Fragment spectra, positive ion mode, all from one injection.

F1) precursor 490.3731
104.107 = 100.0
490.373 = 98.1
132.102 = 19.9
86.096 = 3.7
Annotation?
Likely LDGCC 16:0, CCCCCCCCCCCCCCCC(=O)OCC(O)COC(OCC[N+](C)(C)C)C(=O)[O-] or a close isomer (C26H51NO7, [M+H]+). RT 10.5 min.
Possible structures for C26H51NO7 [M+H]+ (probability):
- LDGCC 16:0, CCCCCCCCCCCCCCCC(=O)OCC(O)COC(OCC[N+](C)(C)C)C(=O)[O-]: 84%
- none of these: 16%
Peak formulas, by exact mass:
- 490.373 precursor
- 132.102 C6H14NO2+
- 104.107 C5H14NO+

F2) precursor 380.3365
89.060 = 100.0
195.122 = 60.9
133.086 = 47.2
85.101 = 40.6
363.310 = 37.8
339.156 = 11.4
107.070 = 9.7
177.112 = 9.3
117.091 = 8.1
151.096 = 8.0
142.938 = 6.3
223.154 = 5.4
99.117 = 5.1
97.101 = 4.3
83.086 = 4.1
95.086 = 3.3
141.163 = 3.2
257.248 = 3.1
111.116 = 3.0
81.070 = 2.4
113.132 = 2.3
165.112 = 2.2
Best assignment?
Likely 3,6,9,12-Tetraoxatetracosan-1-ol, CCCCCCCCCCCCOCCOCCOCCOCCO or a close isomer (C20H42O5, [M+NH4]+). Likely class: Organooxygen compounds. RT 10.8 min.
Possible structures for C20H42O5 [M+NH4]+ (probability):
- 3,6,9,12-Tetraoxatetracosan-1-ol, CCCCCCCCCCCCOCCOCCOCCOCCO: 82%
- 2-[2-[2-[2-(3-methylundecoxy)ethoxy]ethoxy]ethoxy]ethanol, CCCCCCCCC(C)CCOCCOCCOCCOCCO: 6%
- none of these: 12%
Peak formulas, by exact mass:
- 363.310 C20H43O5+ (loss of NH3)
- 223.154 C10H23O5+
- 195.122 C8H19O5+
- 151.096 C6H15O4+
- 117.091 C6H13O2+
- 107.070 C4H11O3+
- 99.117 C7H15+
- 97.101 C7H13+
- 85.101 C6H13+
- 83.086 C6H11+

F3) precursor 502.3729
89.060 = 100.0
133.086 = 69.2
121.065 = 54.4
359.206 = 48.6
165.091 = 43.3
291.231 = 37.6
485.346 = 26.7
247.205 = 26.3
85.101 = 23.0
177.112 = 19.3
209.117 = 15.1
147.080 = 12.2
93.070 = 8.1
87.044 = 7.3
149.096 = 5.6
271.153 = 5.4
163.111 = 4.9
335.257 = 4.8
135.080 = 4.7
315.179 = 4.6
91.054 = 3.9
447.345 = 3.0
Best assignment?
Tentatively CCCCCCCCCc1ccc(OCCOCCOCCOCCOCCOCCO)cc1 or a related isomer (C27H48O7, [M+NH4]+). Likely class: Benzene and substituted derivatives. RT 10.7 min.
Possible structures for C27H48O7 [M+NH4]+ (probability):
- CCCCCCC(C)(C)c1ccc(OCCOCCOCCOCCOCCOCCO)cc1: 21%
- CCCCCCCCCc1ccc(OCCOCCOCCOCCOCCOCCO)cc1: 14%
- none of these: 65%
Peak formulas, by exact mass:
- 485.346 C27H49O7+ (loss of NH3)
- 359.206 C18H31O7+
- 315.179 C16H27O6+
- 271.153 C14H23O5+
- 247.205 C17H27O+
- 209.117 C12H17O3+
- 165.091 C10H13O2+
- 163.111 C11H15O+
- 149.096 C10H13O+
- 147.080 C10H11O+
- 135.080 C9H11O+
- 121.065 C8H9O+
- 93.070 C7H9+
- 87.044 C4H7O2+
- 85.101 C6H13+

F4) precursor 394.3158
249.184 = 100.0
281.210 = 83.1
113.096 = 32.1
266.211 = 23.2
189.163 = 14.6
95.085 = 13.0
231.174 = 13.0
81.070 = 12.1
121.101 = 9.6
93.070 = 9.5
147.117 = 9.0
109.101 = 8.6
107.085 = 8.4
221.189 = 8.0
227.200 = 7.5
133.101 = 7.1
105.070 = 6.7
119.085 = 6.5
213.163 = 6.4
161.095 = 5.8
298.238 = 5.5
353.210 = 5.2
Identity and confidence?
Likely formula C20H40O6 ([M+NH4]+, ion C20H44NO6+). This scan alone may not settle the call. RT 10.7 min.
Possible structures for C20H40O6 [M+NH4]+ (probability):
- 2-[2-[2-(2-hydroxyethoxy)ethoxy]ethoxy]ethyl dodecanoate, CCCCCCCCCCCC(=O)OCCOCCOCCOCCO: 19%
- none of these: 81%
Peak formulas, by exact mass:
- 298.238 C17H32NO3+ (loss of C3H12O3)
- 281.210 C17H29O3+
- 213.163 C16H21+
- 189.163 C14H21+
- 161.095 C11H13O+
- 147.117 C11H15+
- 119.085 C9H11+
- 113.096 C7H13O+
- 109.101 C8H13+
- 107.085 C8H11+
- 105.070 C8H9+
- 95.085 C7H11+
- 93.070 C7H9+
- 81.070 C6H9+

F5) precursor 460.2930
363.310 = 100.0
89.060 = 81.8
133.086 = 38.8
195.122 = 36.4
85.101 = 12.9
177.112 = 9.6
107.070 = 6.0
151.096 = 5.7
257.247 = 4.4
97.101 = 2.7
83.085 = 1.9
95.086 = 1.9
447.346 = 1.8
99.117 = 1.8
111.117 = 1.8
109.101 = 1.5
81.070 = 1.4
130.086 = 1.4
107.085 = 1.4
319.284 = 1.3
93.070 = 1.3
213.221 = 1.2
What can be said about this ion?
Likely CCCCCCCCCCCCOCCOCCOCCOCCOS(=O)(=O)O or a close isomer (C20H42O8S, [M+NH4]+). Likely class: Organic sulfuric acids and derivatives. RT 10.9 min.
Possible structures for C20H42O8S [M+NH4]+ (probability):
- CCCCCCCCCCCCOCCOCCOCCOCCOS(=O)(=O)O: 75%
- none of these: 25%
Peak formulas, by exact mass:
- 363.310 C20H43O5+ (loss of H3NO3S)
- 257.247 C16H33O2+
- 195.122 C8H19O5+
- 177.112 C8H17O4+
- 151.096 C6H15O4+
- 107.070 C4H11O3+
- 89.060 C4H9O2+
- 85.101 C6H13+

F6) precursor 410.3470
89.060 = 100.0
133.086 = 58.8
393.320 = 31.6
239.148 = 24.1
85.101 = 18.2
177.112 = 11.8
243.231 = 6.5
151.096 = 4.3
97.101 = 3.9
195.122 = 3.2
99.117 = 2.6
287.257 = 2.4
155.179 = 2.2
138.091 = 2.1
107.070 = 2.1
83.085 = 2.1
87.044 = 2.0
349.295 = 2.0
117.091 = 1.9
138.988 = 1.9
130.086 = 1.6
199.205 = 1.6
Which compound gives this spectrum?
Tentatively 2-[2-[2-[2-(2-undecoxyethoxy)ethoxy]ethoxy]ethoxy]ethanol, CCCCCCCCCCCOCCOCCOCCOCCOCCO or a related isomer (C21H44O6, [M+NH4]+). Likely class: Organooxygen compounds. RT 10.6 min.
Possible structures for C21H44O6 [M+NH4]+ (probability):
- 2-[2-[2-[2-(2-undecoxyethoxy)ethoxy]ethoxy]ethoxy]ethanol, CCCCCCCCCCCOCCOCCOCCOCCOCCO: 66%
- CC(C)CCCCCCCCOCCOCCOCCOCCOCCO: 5%
- none of these: 29%
Peak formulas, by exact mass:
- 393.320 C21H45O6+ (loss of NH3)
- 239.148 C10H23O6+
- 151.096 C6H15O4+
- 85.101 C6H13+

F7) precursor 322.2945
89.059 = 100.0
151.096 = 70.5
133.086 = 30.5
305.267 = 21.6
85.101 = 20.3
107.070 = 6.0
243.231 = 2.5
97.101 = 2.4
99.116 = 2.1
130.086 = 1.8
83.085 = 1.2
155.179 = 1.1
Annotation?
Tentatively 2-[2-(2-undecoxyethoxy)ethoxy]ethanol, CCCCCCCCCCCOCCOCCOCCO or a related isomer (C17H36O4, [M+NH4]+). Likely class: Organooxygen compounds. RT 10.6 min.
Possible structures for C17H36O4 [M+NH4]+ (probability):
- 2-[2-(2-undecoxyethoxy)ethoxy]ethanol, CCCCCCCCCCCOCCOCCOCCO: 69%
- 2-[2-[2-(9-methyldecoxy)ethoxy]ethoxy]ethanol, CC(C)CCCCCCCCOCCOCCOCCO: 7%
- none of these: 24%
Peak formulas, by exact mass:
- 305.267 C17H37O4+ (loss of NH3)
- 151.096 C6H15O4+
- 107.070 C4H11O3+
- 85.101 C6H13+

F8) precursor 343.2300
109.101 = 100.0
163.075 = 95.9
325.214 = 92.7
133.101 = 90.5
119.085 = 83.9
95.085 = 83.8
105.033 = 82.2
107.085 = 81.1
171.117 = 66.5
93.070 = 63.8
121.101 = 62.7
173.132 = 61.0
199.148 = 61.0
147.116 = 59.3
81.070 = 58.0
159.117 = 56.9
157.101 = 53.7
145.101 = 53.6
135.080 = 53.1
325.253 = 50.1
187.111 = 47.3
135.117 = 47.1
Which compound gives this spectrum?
Fragments with one fitting formula: 135.117 C10H15+, 135.080 C9H11O+, 119.085 C9H11+, 109.101 C8H13+, 107.085 C8H11+, 95.085 C7H11+, 93.070 C7H9+, 81.070 C6H9+. No confident formula. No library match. RT 10.8 min.

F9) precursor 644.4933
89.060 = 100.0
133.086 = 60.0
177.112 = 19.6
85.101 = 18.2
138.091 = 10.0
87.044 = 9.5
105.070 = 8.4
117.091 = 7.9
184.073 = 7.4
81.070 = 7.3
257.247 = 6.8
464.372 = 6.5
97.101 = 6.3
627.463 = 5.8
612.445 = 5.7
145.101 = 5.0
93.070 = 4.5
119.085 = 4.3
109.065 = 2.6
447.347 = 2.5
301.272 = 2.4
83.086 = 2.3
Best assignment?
Tentatively CCCCCCCCCCCCOCCOCCOCCOCCOCCOCCOCCOCCOCCOCCO or a related isomer (C32H66O11, [M+NH4]+). Likely class: Organooxygen compounds. RT 10.8 min.
Possible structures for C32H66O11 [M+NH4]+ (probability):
- CCCCCCCCCCCCOCCOCCOCCOCCOCCOCCOCCOCCOCCOCCO: 64%
- CC(C)CC(C)CC(CC(C)C)OCCOCCOCCOCCOCCOCCOCCOCCOCCOCCO: 3%
- none of these: 33%
Peak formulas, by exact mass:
- 257.247 C16H33O2+
- 177.112 C8H17O4+
- 119.085 C9H11+
- 117.091 C6H13O2+
- 105.070 C8H9+
- 97.101 C7H13+
- 93.070 C7H9+
- 89.060 C4H9O2+
- 87.044 C4H7O2+
- 85.101 C6H13+
- 81.070 C6H9+

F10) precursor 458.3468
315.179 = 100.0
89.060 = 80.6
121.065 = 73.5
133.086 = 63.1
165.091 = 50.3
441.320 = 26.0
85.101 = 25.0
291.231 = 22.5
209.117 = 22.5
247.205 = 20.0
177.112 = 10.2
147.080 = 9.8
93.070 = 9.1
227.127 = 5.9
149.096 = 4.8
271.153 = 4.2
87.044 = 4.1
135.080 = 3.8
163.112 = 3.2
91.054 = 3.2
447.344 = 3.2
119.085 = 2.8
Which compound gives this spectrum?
Tentatively CCCCCCCCCc1ccc(OCCOCCOCCOCCOCCO)cc1 or a related isomer (C25H44O6, [M+NH4]+). Likely class: Benzene and substituted derivatives. RT 10.7 min.
Possible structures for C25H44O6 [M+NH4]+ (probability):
- CCCCCCC(C)(C)c1ccc(OCCOCCOCCOCCOCCO)cc1: 28%
- CCCCCCCCCc1ccc(OCCOCCOCCOCCOCCO)cc1: 14%
- none of these: 58%
Peak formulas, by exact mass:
- 441.320 C25H45O6+ (loss of NH3)
- 315.179 C16H27O6+
- 271.153 C14H23O5+
- 247.205 C17H27O+
- 227.127 C12H19O4+
- 209.117 C12H17O3+
- 165.091 C10H13O2+
- 149.096 C10H13O+
- 147.080 C10H11O+
- 121.065 C8H9O+
- 93.070 C7H9+
- 87.044 C4H7O2+
- 85.101 C6H13+

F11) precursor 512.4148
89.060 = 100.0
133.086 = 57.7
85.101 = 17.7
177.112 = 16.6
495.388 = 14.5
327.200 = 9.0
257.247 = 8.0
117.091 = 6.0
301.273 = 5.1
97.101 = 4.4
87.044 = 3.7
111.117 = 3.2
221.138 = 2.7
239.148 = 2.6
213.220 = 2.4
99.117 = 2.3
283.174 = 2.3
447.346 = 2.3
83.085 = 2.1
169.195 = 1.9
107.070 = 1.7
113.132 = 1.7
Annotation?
Likely Dodecylheptaglycol, CCCCCCCCCCCCOCCOCCOCCOCCOCCOCCOCCO or a close isomer (C26H54O8, [M+NH4]+). Likely class: Organooxygen compounds. RT 10.8 min.
Possible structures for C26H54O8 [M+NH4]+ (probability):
- Dodecylheptaglycol, CCCCCCCCCCCCOCCOCCOCCOCCOCCOCCOCCO: 70%
- none of these: 30%
Peak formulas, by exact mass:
- 495.388 C26H55O8+ (loss of NH3)
- 327.200 C14H31O8+
- 257.247 C16H33O2+
- 177.112 C8H17O4+
- 117.091 C6H13O2+
- 97.101 C7H13+
- 89.060 C4H9O2+
- 85.101 C6H13+

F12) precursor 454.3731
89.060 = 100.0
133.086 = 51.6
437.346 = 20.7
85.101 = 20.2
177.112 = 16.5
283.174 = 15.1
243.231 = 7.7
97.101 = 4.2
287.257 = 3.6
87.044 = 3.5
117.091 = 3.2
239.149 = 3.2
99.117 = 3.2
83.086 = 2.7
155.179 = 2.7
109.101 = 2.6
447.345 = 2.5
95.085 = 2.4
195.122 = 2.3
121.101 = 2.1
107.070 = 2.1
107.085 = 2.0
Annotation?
Tentatively CCCCCCCCCCCOCCOCCOCCOCCOCCOCCO or a related isomer (C23H48O7, [M+NH4]+). Likely class: Organooxygen compounds. RT 10.6 min.
Possible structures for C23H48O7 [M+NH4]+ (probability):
- CCCCCCCCCCCOCCOCCOCCOCCOCCOCCO: 66%
- none of these: 34%
Peak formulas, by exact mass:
- 437.346 C23H49O7+ (loss of NH3)
- 283.174 C12H27O7+
- 243.231 C15H31O2+
- 177.112 C8H17O4+
- 97.101 C7H13+
- 89.060 C4H9O2+
- 85.101 C6H13+

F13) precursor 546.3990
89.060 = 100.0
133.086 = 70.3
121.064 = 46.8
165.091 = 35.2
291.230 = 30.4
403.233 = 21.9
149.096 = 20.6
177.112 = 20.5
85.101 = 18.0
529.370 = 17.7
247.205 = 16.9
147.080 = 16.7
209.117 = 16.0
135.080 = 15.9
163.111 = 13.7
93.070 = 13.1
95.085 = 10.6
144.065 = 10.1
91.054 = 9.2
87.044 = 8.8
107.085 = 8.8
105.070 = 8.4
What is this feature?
Tentatively CCCCCCCCCc1ccc(OCCOCCOCCOCCOCCOCCOCCO)cc1 or a related isomer (C29H52O8, [M+NH4]+). Likely class: Benzene and substituted derivatives. RT 10.7 min.
Possible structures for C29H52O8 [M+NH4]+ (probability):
- CCCCCCCCCc1ccc(OCCOCCOCCOCCOCCOCCOCCO)cc1: 21%
- CCCCCCC(C)(C)c1ccc(OCCOCCOCCOCCOCCOCCOCCO)cc1: 18%
- none of these: 61%
Peak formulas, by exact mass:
- 529.370 C29H53O8+ (loss of NH3)
- 403.233 C20H35O8+
- 291.230 C19H31O2+
- 247.205 C17H27O+
- 209.117 C12H17O3+
- 165.091 C10H13O2+
- 163.111 C11H15O+
- 149.096 C10H13O+
- 147.080 C10H11O+
- 135.080 C9H11O+
- 121.064 C8H9O+
- 107.085 C8H11+
- 105.070 C8H9+
- 95.085 C7H11+
- 93.070 C7H9+
- 91.054 C7H7+
- 87.044 C4H7O2+
- 85.101 C6H13+

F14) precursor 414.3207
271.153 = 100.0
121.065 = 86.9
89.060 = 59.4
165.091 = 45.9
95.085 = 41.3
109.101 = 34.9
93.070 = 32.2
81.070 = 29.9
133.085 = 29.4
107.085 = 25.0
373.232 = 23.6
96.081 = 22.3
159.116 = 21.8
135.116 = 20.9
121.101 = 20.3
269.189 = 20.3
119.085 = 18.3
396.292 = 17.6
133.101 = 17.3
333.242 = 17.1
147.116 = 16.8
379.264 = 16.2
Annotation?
Tentative composition C23H44NO5+. RT 10.8 min.
Peak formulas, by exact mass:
- 333.242 C21H33O3+ (loss of C2H11NO2)
- 271.153 C14H23O5+
- 165.091 C10H13O2+
- 159.116 C12H15+
- 147.116 C11H15+
- 135.116 C10H15+
- 121.065 C8H9O+
- 119.085 C9H11+
- 109.101 C8H13+
- 107.085 C8H11+
- 95.085 C7H11+
- 93.070 C7H9+
- 81.070 C6H9+

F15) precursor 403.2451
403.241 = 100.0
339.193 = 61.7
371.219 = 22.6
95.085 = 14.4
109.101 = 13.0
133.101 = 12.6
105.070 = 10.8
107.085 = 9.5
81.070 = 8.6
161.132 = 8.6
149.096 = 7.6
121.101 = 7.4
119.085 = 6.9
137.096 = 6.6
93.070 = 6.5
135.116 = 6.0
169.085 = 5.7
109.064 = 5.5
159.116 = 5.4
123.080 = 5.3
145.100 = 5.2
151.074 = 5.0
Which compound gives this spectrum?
Precursor loses CH4O to 371.219. Fragments with one fitting formula: 161.132 C12H17+, 159.116 C12H15+, 149.096 C10H13O+, 137.096 C9H13O+, 135.116 C10H15+, 119.085 C9H11+, 109.101 C8H13+, 107.085 C8H11+, 105.070 C8H9+, 95.085 C7H11+, 93.070 C7H9+, 81.070 C6H9+. Candidate ion formulas, none certain: C22H36NaO5+, score 0.12. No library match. RT 10.5 min.

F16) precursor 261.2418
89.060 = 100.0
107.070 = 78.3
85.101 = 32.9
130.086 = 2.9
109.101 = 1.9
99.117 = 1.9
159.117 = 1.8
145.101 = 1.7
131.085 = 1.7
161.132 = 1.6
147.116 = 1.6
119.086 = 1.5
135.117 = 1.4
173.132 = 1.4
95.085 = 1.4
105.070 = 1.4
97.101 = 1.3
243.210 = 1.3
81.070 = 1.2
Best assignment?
Likely 2-(2-undecoxyethoxy)ethanol, CCCCCCCCCCCOCCOCCO or a close isomer (C15H32O3, [M+H]+). Likely class: Organooxygen compounds. RT 10.7 min.
Possible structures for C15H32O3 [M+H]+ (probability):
- 2-(2-undecoxyethoxy)ethanol, CCCCCCCCCCCOCCOCCO: 72%
- none of these: 28%
Peak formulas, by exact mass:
- 107.070 C4H11O3+
- 85.101 C6H13+

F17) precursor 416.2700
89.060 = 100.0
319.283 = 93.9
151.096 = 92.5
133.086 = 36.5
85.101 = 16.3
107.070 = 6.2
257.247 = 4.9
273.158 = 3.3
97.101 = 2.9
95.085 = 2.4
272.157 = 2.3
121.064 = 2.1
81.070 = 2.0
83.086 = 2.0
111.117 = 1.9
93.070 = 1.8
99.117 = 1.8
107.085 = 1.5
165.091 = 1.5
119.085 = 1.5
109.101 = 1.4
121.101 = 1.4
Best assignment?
Fragments with one fitting formula: 151.096 C6H15O4+, 107.070 C4H11O3+, 89.060 C4H9O2+, 85.101 C6H13+. Possible markers: 89.060 (polyethylene glycol unit). No confident formula. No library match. RT 10.7 min.

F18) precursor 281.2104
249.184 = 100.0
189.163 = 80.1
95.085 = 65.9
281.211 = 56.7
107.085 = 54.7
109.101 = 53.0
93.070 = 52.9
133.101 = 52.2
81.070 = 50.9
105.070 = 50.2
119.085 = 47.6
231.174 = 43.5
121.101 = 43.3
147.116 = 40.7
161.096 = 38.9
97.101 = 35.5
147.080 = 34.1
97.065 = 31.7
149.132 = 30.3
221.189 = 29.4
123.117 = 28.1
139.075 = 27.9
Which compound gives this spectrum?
A weak lead: FA 16:3;O methyl ester, C17H28O3, [M+H]+. RT 10.7 min.
Peak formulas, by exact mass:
- 281.211 precursor
- 249.184 C16H25O2+ (loss of CH4O)
- 231.174 C16H23O+ (loss of CH6O2)
- 221.189 C15H25O+ (loss of C2H4O2)
- 189.163 C14H21+ (loss of C3H8O3)
- 149.132 C11H17+
- 147.116 C11H15+
- 147.080 C10H11O+
- 139.075 C8H11O2+
- 123.117 C9H15+
- 119.085 C9H11+
- 109.101 C8H13+
- 107.085 C8H11+
- 105.070 C8H9+
- 97.101 C7H13+
- 97.065 C6H9O+
- 95.085 C7H11+
- 93.070 C7H9+
- 81.070 C6H9+

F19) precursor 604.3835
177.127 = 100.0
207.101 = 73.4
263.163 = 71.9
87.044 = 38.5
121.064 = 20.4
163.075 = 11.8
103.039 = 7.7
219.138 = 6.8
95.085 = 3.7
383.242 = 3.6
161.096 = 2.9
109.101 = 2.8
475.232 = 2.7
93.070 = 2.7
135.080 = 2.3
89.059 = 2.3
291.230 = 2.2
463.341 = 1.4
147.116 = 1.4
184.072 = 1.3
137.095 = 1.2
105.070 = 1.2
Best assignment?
Likely Cc1cc(CCC(=O)OCCOCCOCCOC(=O)CCc2cc(C)c(O)c(C(C)(C)C)c2)cc(C(C)(C)C)c1O (C34H50O8, [M+NH4]+). Likely class: Benzene and substituted derivatives. RT 10.6 min.
Possible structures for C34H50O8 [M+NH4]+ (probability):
- Cc1cc(CCC(=O)OCCOCCOCCOC(=O)CCc2cc(C)c(O)c(C(C)(C)C)c2)cc(C(C)(C)C)c1O: 84%
- none of these: 16%
Peak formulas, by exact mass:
- 263.163 C16H23O3+ from *CCOC(=O)CCc1cc(C)c(O)c(C(C)(C)C)c1
- 219.138 C14H19O2+ from *C(=O)CCc1cc(C)c(O)c(C(C)(C)C)c1
- 207.101 C12H15O3+
- 177.127 C12H17O+ from *Cc1cc(C)c(O)c(C(C)(C)C)c1
- 163.075 C10H11O2+
- 121.064 C8H9O+
- 103.039 C4H7O3+
- 87.044 C4H7O2+

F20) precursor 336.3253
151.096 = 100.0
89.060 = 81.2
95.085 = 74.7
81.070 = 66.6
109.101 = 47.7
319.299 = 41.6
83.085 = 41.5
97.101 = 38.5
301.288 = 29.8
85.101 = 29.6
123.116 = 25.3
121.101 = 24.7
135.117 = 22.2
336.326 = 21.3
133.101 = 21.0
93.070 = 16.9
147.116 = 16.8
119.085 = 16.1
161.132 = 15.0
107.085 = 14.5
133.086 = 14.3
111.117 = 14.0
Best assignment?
Tentative composition C22H42NO+. RT 10.9 min.
Peak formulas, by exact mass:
- 336.326 precursor
- 319.299 C22H39O+ (loss of NH3)
- 301.288 C22H37+ (loss of H2O + NH3)
- 161.132 C12H17+
- 147.116 C11H15+
- 135.117 C10H15+
- 123.116 C9H15+
- 119.085 C9H11+
- 111.117 C8H15+
- 109.101 C8H13+
- 107.085 C8H11+
- 97.101 C7H13+
- 95.085 C7H11+
- 93.070 C7H9+
- 85.101 C6H13+
- 83.085 C6H11+
- 81.070 C6H9+

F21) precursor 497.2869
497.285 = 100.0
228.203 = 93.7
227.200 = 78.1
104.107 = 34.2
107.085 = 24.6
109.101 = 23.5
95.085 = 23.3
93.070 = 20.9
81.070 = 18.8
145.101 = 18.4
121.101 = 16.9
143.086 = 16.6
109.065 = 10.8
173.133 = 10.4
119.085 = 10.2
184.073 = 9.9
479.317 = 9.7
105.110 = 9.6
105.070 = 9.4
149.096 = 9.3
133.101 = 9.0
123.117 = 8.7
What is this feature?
Likely formula C28H42O6 ([M+Na]+, ion C28H42NaO6+). This scan alone may not settle the call. RT 10.5 min.
Peak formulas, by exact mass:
- 497.285 precursor
- 227.200 C14H27O2+
- 184.073 C9H12O4+•
- 173.133 C13H17+
- 149.096 C10H13O+
- 143.086 C11H11+
- 123.117 C9H15+
- 119.085 C9H11+
- 109.101 C8H13+
- 109.065 C7H9O+
- 107.085 C8H11+
- 105.070 C8H9+
- 95.085 C7H11+
- 93.070 C7H9+
- 81.070 C6H9+

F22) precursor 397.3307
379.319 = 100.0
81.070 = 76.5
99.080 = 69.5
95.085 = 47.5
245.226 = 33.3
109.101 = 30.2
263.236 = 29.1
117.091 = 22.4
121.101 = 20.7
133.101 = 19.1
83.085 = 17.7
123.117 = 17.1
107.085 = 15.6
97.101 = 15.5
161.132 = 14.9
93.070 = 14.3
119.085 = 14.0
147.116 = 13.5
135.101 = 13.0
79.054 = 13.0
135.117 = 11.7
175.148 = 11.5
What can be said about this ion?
Probably MG 21:2, C24H44O4, as [M+H]+. RT 10.6 min.
Peak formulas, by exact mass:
- 379.319 C24H43O3+ (loss of H2O)
- 263.236 C18H31O+
- 175.148 C13H19+
- 161.132 C12H17+
- 147.116 C11H15+
- 135.117 C10H15+
- 135.101 C6H15O3+
- 123.117 C9H15+
- 119.085 C9H11+
- 117.091 C6H13O2+
- 109.101 C8H13+
- 107.085 C8H11+
- 99.080 C6H11O+
- 97.101 C7H13+
- 95.085 C7H11+
- 93.070 C7H9+
- 83.085 C6H11+
- 81.070 C6H9+
- 79.054 C6H7+
